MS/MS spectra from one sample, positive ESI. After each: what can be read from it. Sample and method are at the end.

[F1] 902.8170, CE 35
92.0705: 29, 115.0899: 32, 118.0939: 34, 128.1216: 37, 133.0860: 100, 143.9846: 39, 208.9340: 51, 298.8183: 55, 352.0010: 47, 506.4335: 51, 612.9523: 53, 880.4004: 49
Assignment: Ion formula C57H108NO6+; adduct and structure open. This scan alone may not settle the call. Some main peaks are unassigned, so the spectrum may be mixed. Retention 0.3 min.

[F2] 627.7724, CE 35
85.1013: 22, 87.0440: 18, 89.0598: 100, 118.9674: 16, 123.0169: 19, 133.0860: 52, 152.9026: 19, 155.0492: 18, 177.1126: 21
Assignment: By mass alone: 89.0598 C4H9O2+, 87.0440 C4H7O2+, 85.1013 C6H13+. Possible markers: 89.0598 (polyethylene glycol unit). No formula scored well. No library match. The spectrum may be mixed. Retention 0.3 min.

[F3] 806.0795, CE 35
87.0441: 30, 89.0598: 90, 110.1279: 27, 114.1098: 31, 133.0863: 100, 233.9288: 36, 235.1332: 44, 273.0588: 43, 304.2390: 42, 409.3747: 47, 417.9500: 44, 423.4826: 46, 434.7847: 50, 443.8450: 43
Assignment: By mass alone: 89.0598 C4H9O2+, 87.0441 C4H7O2+. Possible markers: 89.0598 (polyethylene glycol unit). No formula scored well. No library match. The spectrum may be mixed. Retention 0.1 min.

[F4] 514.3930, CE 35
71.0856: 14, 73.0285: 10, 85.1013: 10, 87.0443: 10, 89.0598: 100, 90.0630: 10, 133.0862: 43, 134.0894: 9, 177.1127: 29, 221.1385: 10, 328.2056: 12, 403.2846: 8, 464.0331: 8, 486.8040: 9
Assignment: By mass alone: 89.0598 C4H9O2+, 87.0443 C4H7O2+, 85.1013 C6H13+, 73.0285 C3H5O2+, 71.0856 C5H11+. Possible markers: 89.0598 (polyethylene glycol unit). No formula scored well. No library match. The spectrum may be mixed. Retention 0.2 min.

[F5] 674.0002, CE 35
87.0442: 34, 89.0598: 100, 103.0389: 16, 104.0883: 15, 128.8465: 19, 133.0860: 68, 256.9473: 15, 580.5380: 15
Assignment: By mass alone: 103.0389 C4H7O3+, 89.0598 C4H9O2+, 87.0442 C4H7O2+. Possible markers: 89.0598 (polyethylene glycol unit). No formula scored well. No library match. The spectrum may be mixed. Retention 0.2 min.

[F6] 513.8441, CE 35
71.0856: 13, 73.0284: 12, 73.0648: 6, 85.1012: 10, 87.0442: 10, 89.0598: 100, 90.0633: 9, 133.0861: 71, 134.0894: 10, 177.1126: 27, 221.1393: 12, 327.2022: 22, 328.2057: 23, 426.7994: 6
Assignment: By mass alone: 89.0598 C4H9O2+, 87.0442 C4H7O2+, 85.1012 C6H13+, 73.0648 C4H9O+, 73.0284 C3H5O2+, 71.0856 C5H11+. Possible markers: 89.0598 (polyethylene glycol unit). No formula scored well. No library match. The spectrum may be mixed. Retention 0.2 min.

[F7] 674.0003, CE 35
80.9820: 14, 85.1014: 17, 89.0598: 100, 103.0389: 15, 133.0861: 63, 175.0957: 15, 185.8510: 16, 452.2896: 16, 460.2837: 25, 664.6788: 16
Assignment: By mass alone: 103.0389 C4H7O3+, 89.0598 C4H9O2+, 85.1014 C6H13+. Possible markers: 89.0598 (polyethylene glycol unit). No formula scored well. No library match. The spectrum may be mixed. Retention 0.4 min.

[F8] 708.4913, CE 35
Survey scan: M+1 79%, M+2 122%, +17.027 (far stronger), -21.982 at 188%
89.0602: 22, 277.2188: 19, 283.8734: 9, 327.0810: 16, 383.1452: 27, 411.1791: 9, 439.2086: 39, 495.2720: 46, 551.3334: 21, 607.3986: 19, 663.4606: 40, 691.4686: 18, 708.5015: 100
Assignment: Ion formula probably C36H70NO12+. This scan alone may not settle the call. Retention 0.2 min.

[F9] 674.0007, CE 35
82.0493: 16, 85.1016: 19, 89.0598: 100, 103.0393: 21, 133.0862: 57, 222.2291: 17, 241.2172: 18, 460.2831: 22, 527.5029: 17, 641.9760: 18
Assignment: By mass alone: 103.0393 C4H7O3+, 89.0598 C4H9O2+, 85.1016 C6H13+. Possible markers: 89.0598 (polyethylene glycol unit). No formula scored well. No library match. The spectrum may be mixed. Retention 0.2 min.

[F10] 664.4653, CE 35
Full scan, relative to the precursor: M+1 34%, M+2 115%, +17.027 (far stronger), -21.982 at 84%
89.0598: 28 C4H9O2+, 133.0859: 33, 205.0472: 14, 233.1894: 12 C16H25O+, 264.1563: 12, 311.8673: 13, 327.0789: 13, 440.2119: 13 C18H34NO11+, 496.2738: 27, 571.9257: 13, 608.3992: 16 C30H58NO11+ (C4H8 lost), 647.4377: 29 C34H63O11+ (NH3 lost), 664.4674: 100 C34H66NO11+ precursor
Assignment: Ion formula probably C34H66NO11+. This scan alone may not settle the call. Retention 0.3 min.

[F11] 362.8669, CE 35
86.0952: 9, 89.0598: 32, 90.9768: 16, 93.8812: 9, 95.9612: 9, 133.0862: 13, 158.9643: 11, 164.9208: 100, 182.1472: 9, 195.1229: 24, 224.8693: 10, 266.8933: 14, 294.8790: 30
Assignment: Likely inorganic or metal-containing ion. The spectrum may be mixed. Retention 0.3 min.

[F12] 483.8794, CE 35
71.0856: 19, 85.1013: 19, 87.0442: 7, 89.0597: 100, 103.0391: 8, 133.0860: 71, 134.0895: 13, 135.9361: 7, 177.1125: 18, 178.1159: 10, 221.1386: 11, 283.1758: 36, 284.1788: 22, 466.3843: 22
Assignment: By mass alone: 103.0391 C4H7O3+, 89.0597 C4H9O2+, 87.0442 C4H7O2+, 85.1013 C6H13+, 71.0856 C5H11+. Possible markers: 89.0597 (polyethylene glycol unit). No formula scored well. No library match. The spectrum may be mixed. Retention 0.2 min.

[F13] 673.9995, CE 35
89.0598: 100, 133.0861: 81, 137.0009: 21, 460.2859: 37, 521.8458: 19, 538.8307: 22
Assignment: By mass alone: 89.0598 C4H9O2+. Possible markers: 89.0598 (polyethylene glycol unit). No formula scored well. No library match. The spectrum may be mixed. Retention 0.3 min.

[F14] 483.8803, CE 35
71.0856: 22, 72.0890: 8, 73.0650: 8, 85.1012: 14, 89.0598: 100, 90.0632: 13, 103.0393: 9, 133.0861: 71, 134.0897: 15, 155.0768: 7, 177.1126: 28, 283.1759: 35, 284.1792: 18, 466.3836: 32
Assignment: By mass alone: 103.0393 C4H7O3+, 89.0598 C4H9O2+, 85.1012 C6H13+, 73.0650 C4H9O+, 71.0856 C5H11+. Possible markers: 89.0598 (polyethylene glycol unit). No formula scored well. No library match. The spectrum may be mixed. Retention 0.3 min.

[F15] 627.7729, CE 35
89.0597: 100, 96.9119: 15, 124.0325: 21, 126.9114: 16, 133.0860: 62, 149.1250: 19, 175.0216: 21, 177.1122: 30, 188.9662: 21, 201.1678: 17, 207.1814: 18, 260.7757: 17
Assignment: By mass alone: 89.0597 C4H9O2+. Possible markers: 89.0597 (polyethylene glycol unit). No formula scored well. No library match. The spectrum may be mixed. Retention 0.2 min.

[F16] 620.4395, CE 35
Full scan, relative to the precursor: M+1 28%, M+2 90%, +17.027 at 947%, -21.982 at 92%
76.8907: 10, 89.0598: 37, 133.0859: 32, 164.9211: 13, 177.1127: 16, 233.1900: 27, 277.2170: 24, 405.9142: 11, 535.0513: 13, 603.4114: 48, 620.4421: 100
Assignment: Mass differences fit NH3 to 603.4114. By mass alone: 89.0598 C4H9O2+. Possible markers: 89.0598 (polyethylene glycol unit). No formula scored well. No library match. Retention 0.4 min.

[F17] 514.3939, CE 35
71.0854: 14 C5H11+, 73.0285: 9 C3H5O2+, 79.0420: 9, 81.0283: 8, 87.0442: 16 C4H7O2+, 89.0598: 100 C4H9O2+, 90.0632: 14, 96.9267: 9, 133.0860: 70, 134.0896: 11, 164.9216: 12, 177.1120: 16 C8H17O4+, 232.8978: 9, 369.7657: 9
Assignment: C25H56NO9+; most likely C25H52O9 as [M+NH4]+. No structure assigned. Likely class: Organooxygen compounds. This scan alone may not settle the call. The spectrum may be mixed. Retention 0.2 min.
Chance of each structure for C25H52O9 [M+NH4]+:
- CCCCCCCCCOCCOCCOCCOCCOCCOCCOCCOCCO (0.44)
- not listed (0.56)

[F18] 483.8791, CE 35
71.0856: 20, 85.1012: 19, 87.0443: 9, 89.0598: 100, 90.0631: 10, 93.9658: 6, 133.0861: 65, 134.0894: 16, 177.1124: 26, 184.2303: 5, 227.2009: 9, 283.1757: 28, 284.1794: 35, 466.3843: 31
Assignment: By mass alone: 89.0598 C4H9O2+, 87.0443 C4H7O2+, 85.1012 C6H13+, 71.0856 C5H11+. Possible markers: 89.0598 (polyethylene glycol unit). No formula scored well. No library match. The spectrum may be mixed. Retention 0.3 min.

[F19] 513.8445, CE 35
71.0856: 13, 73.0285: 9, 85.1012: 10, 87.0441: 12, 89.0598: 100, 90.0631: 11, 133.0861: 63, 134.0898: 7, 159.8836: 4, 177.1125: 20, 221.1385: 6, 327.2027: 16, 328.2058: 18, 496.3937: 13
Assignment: By mass alone: 89.0598 C4H9O2+, 87.0441 C4H7O2+, 85.1012 C6H13+, 73.0285 C3H5O2+, 71.0856 C5H11+. Possible markers: 89.0598 (polyethylene glycol unit). No formula scored well. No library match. Retention 0.3 min.

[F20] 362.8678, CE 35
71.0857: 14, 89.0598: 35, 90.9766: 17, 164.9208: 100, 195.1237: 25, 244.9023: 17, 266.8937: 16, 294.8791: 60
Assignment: Likely inorganic or metal-containing ion. The spectrum may be mixed. Retention 0.1 min.

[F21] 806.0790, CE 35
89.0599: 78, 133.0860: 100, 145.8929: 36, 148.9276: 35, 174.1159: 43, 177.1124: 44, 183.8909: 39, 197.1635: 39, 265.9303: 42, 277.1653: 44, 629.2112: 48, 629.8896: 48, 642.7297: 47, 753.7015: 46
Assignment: By mass alone: 89.0599 C4H9O2+. Possible markers: 89.0599 (polyethylene glycol unit). No formula scored well. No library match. The spectrum may be mixed. Retention 0.3 min.

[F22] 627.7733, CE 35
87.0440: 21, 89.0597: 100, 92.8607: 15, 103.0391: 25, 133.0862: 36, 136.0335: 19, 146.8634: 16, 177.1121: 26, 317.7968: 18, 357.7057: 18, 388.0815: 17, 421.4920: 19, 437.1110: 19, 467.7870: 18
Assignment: By mass alone: 103.0391 C4H7O3+, 89.0597 C4H9O2+, 87.0440 C4H7O2+. Possible markers: 89.0597 (polyethylene glycol unit). No formula scored well. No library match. The spectrum may be mixed. Retention 0.2 min.

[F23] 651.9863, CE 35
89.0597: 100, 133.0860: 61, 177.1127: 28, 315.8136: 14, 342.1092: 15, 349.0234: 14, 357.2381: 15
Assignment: By mass alone: 89.0597 C4H9O2+. Possible markers: 89.0597 (polyethylene glycol unit). No formula scored well. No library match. The spectrum may be mixed. Retention 0.3 min.

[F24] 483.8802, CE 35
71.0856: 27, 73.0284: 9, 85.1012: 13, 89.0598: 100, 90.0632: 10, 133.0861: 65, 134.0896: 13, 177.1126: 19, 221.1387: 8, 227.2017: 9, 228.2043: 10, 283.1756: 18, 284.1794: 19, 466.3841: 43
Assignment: By mass alone: 89.0598 C4H9O2+, 85.1012 C6H13+, 73.0284 C3H5O2+, 71.0856 C5H11+. Possible markers: 89.0598 (polyethylene glycol unit). No formula scored well. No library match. The spectrum may be mixed. Retention 0.2 min.

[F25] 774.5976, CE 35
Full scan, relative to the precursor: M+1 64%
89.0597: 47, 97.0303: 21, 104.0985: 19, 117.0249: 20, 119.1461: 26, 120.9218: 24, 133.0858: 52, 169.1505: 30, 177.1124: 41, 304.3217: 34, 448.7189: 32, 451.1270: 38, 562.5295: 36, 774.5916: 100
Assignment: Ion formula probably C39H84NO13+. This scan alone may not settle the call. Retention 0.3 min.

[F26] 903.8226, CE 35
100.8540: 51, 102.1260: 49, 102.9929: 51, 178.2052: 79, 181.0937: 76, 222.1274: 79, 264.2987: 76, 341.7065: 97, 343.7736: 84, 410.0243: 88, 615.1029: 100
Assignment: Ion formula probably C57H108NO6+. What was isolated is the M+1 isotope of that ion. Retention 0.3 min.

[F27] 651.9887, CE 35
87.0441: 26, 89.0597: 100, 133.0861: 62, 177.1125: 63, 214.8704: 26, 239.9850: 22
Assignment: By mass alone: 89.0597 C4H9O2+, 87.0441 C4H7O2+. Possible markers: 89.0597 (polyethylene glycol unit). No formula scored well. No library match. The spectrum may be mixed. Retention 0.2 min.

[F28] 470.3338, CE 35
71.0856: 17 C5H11+, 87.0441: 18 C4H7O2+, 89.0598: 100 C4H9O2+, 123.9466: 12, 133.0862: 58, 177.1126: 38 C8H17O4+, 221.1388: 12 C10H21O5+, 247.0576: 10, 285.1795: 11, 366.8976: 10, 421.3535: 14
Assignment: Ion formula probably C22H48NO9+. Retention 0.1 min.
Chance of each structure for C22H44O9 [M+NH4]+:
- CCCCCCOCCOCCOCCOCCOCCOCCOCCOC(C)=O (0.13)
- CCCCCCOCCOCCOCCOCCOCCOCCOCCC(=O)OC (0.07)
- not listed (0.80)

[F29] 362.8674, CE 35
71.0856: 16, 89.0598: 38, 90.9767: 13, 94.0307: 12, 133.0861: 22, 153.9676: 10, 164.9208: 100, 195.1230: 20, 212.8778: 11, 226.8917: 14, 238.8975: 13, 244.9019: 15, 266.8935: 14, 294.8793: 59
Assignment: Likely inorganic or metal-containing ion. The spectrum may be mixed. Retention 0.2 min.

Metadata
Source: Homo sapiens
Mass spectrometer: Obitrap ID-X Tribrid
Sample metadata: method: reversed-phase C18, positive ESI, lipidomics; clinical group: deceased body donor; decomposition stage: Skeletonised; material: tibial bone; time: 219 days post-mortem
Dataset: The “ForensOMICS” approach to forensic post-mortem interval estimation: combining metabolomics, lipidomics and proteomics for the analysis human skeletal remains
